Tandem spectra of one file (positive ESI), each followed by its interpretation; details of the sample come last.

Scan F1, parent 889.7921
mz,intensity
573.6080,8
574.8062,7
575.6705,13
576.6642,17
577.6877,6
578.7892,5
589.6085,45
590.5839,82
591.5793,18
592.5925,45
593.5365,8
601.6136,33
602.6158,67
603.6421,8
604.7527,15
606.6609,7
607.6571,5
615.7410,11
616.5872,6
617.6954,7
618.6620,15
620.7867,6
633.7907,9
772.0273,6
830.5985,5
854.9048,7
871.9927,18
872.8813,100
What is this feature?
Best ion formula, uncertain: C55H105N2O6+. Another ion of the same compound would help confirm this. Observed at 4202 s.

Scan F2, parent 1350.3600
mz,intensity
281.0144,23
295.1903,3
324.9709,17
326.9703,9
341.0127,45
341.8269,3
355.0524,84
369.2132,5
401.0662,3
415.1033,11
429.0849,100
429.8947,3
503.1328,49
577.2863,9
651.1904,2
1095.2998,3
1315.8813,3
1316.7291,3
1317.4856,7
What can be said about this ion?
Reads as siloxane background ion. A better scan would help confirm this. Observed at 4194 s.

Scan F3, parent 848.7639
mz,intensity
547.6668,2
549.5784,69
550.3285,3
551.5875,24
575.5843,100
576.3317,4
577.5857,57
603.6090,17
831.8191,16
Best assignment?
Composition C53H102NO6+; not identified further. A better scan would help confirm this. Observed at 4189 s.

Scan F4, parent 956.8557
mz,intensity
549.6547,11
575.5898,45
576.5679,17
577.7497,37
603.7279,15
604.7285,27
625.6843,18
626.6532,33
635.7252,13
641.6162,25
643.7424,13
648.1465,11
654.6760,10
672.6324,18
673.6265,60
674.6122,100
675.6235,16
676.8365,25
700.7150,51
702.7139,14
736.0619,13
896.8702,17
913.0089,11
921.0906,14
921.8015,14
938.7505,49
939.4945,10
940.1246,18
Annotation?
Best ion formula, uncertain: C61H114NO6+. Observed at 4190 s.

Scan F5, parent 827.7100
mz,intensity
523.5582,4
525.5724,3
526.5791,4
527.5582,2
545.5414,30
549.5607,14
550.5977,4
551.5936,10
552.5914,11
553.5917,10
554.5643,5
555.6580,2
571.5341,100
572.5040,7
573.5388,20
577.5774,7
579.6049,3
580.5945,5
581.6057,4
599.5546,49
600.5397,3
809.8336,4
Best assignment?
Composition C51H96NaO6+; not identified further. A better scan would help confirm this. Observed at 4181 s.

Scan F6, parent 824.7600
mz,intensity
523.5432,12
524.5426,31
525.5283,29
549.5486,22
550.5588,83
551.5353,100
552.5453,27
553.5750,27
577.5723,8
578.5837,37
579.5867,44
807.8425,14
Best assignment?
Best ion formula, uncertain: C51H100NO6+. The selected precursor is its M+2 isotope peak. Observed at 4191 s.

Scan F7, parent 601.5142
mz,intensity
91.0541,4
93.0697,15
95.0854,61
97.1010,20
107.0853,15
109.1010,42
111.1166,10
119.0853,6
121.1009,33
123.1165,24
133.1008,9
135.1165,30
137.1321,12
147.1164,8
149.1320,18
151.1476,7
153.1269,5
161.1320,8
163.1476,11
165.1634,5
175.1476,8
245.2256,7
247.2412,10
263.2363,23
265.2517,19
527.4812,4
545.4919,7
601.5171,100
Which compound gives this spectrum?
C39H69O4+; most likely C39H70O5 as [M+H-H2O]+. No structure assigned. Observed at 4204 s.
Peak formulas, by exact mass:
91.0541 C7H7+
93.0697 C7H9+
95.0854 C7H11+
97.1010 C7H13+
107.0853 C8H11+
109.1010 C8H13+
111.1166 C8H15+
119.0853 C9H11+
121.1009 C9H13+
123.1165 C9H15+
133.1008 C10H13+
135.1165 C10H15+
137.1321 C10H17+
147.1164 C11H15+
149.1320 C11H17+
151.1476 C11H19+
153.1269 C10H17O+
161.1320 C12H17+
163.1476 C12H19+
165.1634 C12H21+
175.1476 C13H19+
245.2256 C18H29+
247.2412 C18H31+
263.2363 C18H31O+
265.2517 C18H33O+
527.4812 C36H63O2+ loss of C3H6O2
545.4919 C36H65O3+ loss of C3H4O
601.5171 precursor

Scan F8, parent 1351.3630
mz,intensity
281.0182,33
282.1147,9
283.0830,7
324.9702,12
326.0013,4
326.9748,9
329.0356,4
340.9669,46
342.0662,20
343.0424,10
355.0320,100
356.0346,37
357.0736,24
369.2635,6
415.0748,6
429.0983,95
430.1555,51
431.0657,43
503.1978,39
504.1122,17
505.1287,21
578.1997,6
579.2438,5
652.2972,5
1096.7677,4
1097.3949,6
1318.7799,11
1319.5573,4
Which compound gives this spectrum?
Reads as siloxane background ion. A better scan would help confirm this. Observed at 4192 s.

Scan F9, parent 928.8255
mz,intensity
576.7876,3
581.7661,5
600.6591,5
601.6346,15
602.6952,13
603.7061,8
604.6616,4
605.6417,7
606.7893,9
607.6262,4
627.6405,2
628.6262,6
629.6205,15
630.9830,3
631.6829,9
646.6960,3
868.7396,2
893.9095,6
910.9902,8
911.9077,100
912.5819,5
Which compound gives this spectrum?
Best ion formula, uncertain: C59H110NO6+. Some main peaks are unassigned, so the spectrum may be mixed. Observed at 4196 s.

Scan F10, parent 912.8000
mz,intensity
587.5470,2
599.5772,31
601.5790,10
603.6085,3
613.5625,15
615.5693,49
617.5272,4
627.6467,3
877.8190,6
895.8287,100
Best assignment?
Best ion formula, uncertain: C58H106NO6+. A better scan would help confirm this. Some main peaks are unassigned, so the spectrum may be mixed. Observed at 4177 s.

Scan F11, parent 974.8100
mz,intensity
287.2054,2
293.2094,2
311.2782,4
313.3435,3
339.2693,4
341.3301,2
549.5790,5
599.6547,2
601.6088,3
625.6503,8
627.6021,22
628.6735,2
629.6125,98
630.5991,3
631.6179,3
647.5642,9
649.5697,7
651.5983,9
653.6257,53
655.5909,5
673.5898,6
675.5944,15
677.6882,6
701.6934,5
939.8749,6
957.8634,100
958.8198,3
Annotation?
Best ion formula, uncertain: C63H108NO6+. Observed at 4174 s.

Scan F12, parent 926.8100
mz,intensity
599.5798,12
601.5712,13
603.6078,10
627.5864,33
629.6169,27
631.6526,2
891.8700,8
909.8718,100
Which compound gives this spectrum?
Best ion formula, uncertain: C59H108NO6+. Some main peaks are unassigned, so the spectrum may be mixed. Observed at 4208 s.

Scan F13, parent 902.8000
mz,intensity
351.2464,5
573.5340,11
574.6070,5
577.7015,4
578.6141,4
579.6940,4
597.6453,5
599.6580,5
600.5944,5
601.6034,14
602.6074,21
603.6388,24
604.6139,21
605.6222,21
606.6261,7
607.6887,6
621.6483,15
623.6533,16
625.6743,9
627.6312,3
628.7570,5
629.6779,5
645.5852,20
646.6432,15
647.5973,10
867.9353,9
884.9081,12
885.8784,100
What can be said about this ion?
Best ion formula, uncertain: C57H106NO6+. The selected precursor is its M+2 isotope peak. Observed at 4171 s.

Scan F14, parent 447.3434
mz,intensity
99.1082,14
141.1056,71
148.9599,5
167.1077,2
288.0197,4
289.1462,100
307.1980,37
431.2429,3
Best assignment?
Best ion formula, uncertain: C28H47O4+. A better scan would help confirm this. Some main peaks are unassigned, so the spectrum may be mixed. Observed at 4186 s.

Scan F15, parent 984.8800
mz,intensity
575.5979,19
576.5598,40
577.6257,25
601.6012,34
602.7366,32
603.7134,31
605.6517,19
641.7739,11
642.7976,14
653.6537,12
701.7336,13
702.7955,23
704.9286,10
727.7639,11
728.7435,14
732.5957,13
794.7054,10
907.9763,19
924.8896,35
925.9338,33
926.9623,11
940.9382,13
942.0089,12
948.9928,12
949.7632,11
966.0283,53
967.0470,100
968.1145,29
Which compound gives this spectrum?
Best ion formula, uncertain: C63H116NO6+. The selected precursor is its M+2 isotope peak. Observed at 4206 s.

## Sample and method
Organism: Mus musculus
Mass spectrometer: LTQ Orbitrap Velos
Method: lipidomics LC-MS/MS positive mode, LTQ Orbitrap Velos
Time: 1 days
Material: lung
Study: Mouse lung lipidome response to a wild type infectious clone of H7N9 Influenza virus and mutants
Tags: omics, lipidomics, H7N9
